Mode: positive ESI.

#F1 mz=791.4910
661.358:12[C34H54NaO11+] 735.428:51[C38H64NaO12+ loss of C4H8] 736.432:19 737.435:5 791.490:999[C42H72NaO12+ (precursor)]
Identity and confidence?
Tentative composition C42H72NaO12+. This scan alone may not settle the call. (p = 0.71). RT 7.2 min.

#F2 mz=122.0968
77.039:89[C6H5+ loss of C2H7N] 78.043:31 79.055:159[C6H7+ loss of C2H5N] 80.050:26[C5H6N+ loss of C3H6] 81.071:27[C6H9+ loss of C2H3N] 92.048:27 93.070:24[C7H9+ loss of CH3N] 95.049:33 105.046:54 106.065:296[C7H8N+ loss of CH4] 107.074:295[C7H9N+•] 108.077:50 120.081:105 122.097:999[C8H12N+ (precursor)]
Best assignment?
Likely formula C8H11N ([M+H]+, ion C8H12N+). (p = 0.89). RT 7.2 min.
Ranked candidates for C8H11N [M+H]+: 2,4,6-Trimethylpyridine, Cc1cc(C)nc(C)c1 0.21 | 3,5-Xylidine, Cc1cc(C)cc(N)c1 0.04 | 2,3-Xylidine, Cc1cccc(N)c1C 0.03 | 2,4-Dimethylaniline, Cc1ccc(N)c(C)c1 0.03 | none of these 0.69

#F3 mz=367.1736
121.062:120[C6H10NaO+] 123.042:584 137.058:234 165.054:149[C9H9O3+] 177.088:128 179.070:114[C10H11O3+] 181.087:126[C10H13O3+] 183.061:184 193.085:275[C9H14NaO3+] 205.082:135 209.080:411 223.097:257[C12H15O4+] 235.129:121 237.110:402 284.296:999 307.150:160 365.158:164 365.192:162
What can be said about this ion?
Tentative composition C17H28NaO7+. This spectrum alone may not be enough to confirm it. (p = 0.70). RT 7.2 min.

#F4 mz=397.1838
121.065:272[C8H9O+] 123.042:530 137.059:276 165.054:276 181.083:320[C8H14NaO3+] 183.062:270 193.084:205[C9H14NaO3+] 197.080:223[C8H14NaO4+] 207.101:375[C10H16NaO3+] 209.080:999 221.119:233[C13H17O3+] 223.095:560[C10H16NaO4+] 267.119:361 281.139:220[C15H21O5+] 323.147:243[C15H24NaO6+ loss of C3H6O2] 394.350:356 395.203:244 397.180:208[C18H30NaO8+ (precursor)]
What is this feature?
Tentative composition C18H30NaO8+. This scan alone may not settle the call. (p = 0.75). RT 7.3 min.

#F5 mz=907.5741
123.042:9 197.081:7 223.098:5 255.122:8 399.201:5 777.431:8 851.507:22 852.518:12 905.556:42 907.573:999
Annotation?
Tentative composition C48H84NaO14+. This scan alone may not settle the call. RT 7.4 min.

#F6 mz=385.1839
95.088:106 121.064:265[C6H10NaO+] 123.042:615 137.059:172 138.065:179 163.074:186[C8H12NaO2+] 165.052:117 179.069:195[C8H12NaO3+] 181.085:392[C8H14NaO3+] 183.064:719[C7H12NaO4+] 197.078:177[C8H14NaO4+] 209.078:188 223.093:121 237.109:148 251.125:112[C12H20NaO4+] 255.121:999[C11H20NaO5+] 295.152:133[C14H24NaO5+ loss of C3H6O3] 383.200:129
Annotation?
Tentative composition C17H30NaO8+. (p = 0.60). RT 7.5 min.

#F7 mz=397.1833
121.067:302 123.042:520 137.060:292 165.052:238[C7H10NaO3+] 179.105:233[C9H16NaO2+] 181.084:235[C8H14NaO3+] 183.062:276 193.085:334[C9H14NaO3+] 197.080:227[C8H14NaO4+] 207.100:461[C10H16NaO3+] 209.080:999 221.115:213[C11H18NaO3+] 223.093:588 237.109:443 267.121:531[C12H20NaO5+] 395.169:227 395.205:291 397.180:411
What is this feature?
Likely formula C18H30O8 ([M+Na]+, ion C18H30NaO8+). This scan alone may not settle the call. (p = 0.83). RT 7.7 min.

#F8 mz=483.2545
121.064:661 123.042:999 137.058:535 163.076:451[C10H11O2+] 177.090:630[C9H14NaO2+] 181.085:811[C8H14NaO3+] 209.079:779 223.096:492[C10H16NaO4+] 235.131:470[C12H20NaO3+] 237.113:644 251.126:496[C12H20NaO4+] 255.120:512[C11H20NaO5+] 267.122:423[C12H20NaO5+] 277.140:443 291.159:443[C15H24NaO4+] 293.175:416[C17H25O4+] 295.152:568[C14H24NaO5+] 483.259:678
Best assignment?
Tentative composition C23H40NaO9+. This scan alone may not settle the call. (p = 0.65). RT 7.8 min.

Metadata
Species: Curvularia pisi
Mass spectrometer: impact HD
Preparation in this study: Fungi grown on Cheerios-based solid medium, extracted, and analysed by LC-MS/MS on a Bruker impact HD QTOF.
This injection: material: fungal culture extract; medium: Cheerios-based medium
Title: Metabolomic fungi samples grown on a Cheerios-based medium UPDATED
